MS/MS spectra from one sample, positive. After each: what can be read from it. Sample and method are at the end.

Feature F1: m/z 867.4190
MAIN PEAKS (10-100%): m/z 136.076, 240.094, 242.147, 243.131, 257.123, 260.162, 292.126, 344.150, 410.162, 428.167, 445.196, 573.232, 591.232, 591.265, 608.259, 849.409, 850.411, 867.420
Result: Losses from the precursor: H2O to 849.409. Low-mass fragments fit 136.076 C8H10NO+. Commonly read as 136.076 (tyrosine immonium), though other structures fit. RT = 3.3 min

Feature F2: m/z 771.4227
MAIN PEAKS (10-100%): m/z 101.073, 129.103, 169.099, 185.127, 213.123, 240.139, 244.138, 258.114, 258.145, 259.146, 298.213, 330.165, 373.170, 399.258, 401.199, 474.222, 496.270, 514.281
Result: Low-mass fragments fit 129.103 C6H13N2O+. RT = 3.5 min

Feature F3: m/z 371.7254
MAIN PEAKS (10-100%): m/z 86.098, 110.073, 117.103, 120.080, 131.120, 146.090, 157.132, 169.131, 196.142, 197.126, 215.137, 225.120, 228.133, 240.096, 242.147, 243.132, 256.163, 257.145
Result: Low-mass fragments fit 117.103 C5H13N2O+. RT = 3.5 min

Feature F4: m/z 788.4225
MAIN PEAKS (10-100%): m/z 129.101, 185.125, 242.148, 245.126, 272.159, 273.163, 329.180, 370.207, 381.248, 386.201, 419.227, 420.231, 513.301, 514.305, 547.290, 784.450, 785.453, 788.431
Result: Unassigned. RT = 3.5 min

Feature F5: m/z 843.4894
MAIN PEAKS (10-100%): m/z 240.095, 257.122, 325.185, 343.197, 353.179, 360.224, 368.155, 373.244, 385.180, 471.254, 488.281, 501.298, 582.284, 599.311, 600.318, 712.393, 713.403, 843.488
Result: Not annotated. RT = 3.6 min

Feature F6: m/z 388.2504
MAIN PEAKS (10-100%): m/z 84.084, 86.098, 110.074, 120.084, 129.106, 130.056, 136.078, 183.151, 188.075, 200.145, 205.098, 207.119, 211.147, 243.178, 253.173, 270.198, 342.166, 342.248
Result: No annotation. RT = 3.7 min

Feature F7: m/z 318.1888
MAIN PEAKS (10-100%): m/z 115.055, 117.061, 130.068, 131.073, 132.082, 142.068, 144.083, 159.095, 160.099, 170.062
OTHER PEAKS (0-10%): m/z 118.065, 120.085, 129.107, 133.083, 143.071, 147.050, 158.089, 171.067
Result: Best ion formula, uncertain: C15H28NO6+. This spectrum alone may not be enough to confirm it. Much of the strong signal is not assigned to this ion. RT = 3.7 min

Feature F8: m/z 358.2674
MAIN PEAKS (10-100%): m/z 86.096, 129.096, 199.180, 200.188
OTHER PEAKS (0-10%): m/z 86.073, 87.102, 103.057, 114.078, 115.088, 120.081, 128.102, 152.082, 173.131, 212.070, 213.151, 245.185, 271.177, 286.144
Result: Likely formula C18H35N3O4 ([M+H]+, ion C18H36N3O4+). RT = 3.7 min.
Annotated peaks: 245.185 C12H25N2O3+ | 199.180 C11H23N2O+ | 152.082 C7H10N3O+ | 120.081 C8H10N+ | 115.088 C5H11N2O+ | 86.096 C5H12N+
Ranked candidates for C18H35N3O4 [M+H]+: 15% Leu-leu-leu, CC(C)CC(N)C(=O)NC(CC(C)C)C(=O)NC(CC(C)C)C(=O)O | 4% Ile-Ile-Ile, CCC(C)C(N)C(=O)NC(C(=O)NC(C(=O)O)C(C)CC)C(C)CC | 81% other

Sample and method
Organism or sample type: Mus musculus
Mass spectrometer: maXis
Health: healthy
Extract: methanol-water (7:3)
Material: stomach
Background: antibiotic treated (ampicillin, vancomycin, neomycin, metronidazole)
Method: C18 reverse phase, ESI positive, maXis Impact HD
Treatment: vehicle gavage
Project: Antibiotic Mice All Tissue
Keywords: Antibiotics, Bile Acids, Mice tissue
